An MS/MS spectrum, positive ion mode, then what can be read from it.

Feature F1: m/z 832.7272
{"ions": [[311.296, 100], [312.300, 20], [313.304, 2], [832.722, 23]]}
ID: Ion formula probably C48H98NO9+. A better scan would help confirm this. Confidence 0.69. Retention 465 s.
Peaks: 832.722 = C48H98NO9+ (precursor) | 311.296 = C20H39O2+
Chance of each structure for C48H94O9 [M+NH4]+: CCCCCCCCCCCCCCCCCC(=O)OCCOCCOCCOCCOCCOCCOC(=O)CCCCCCCCCCCCCCCCC 37% | something else 63%

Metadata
Instrument: maXis
Study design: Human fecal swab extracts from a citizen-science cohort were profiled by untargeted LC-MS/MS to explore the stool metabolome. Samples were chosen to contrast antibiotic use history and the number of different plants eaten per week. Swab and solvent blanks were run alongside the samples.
Run details: run type: blank
Title: AMG 500 09202016
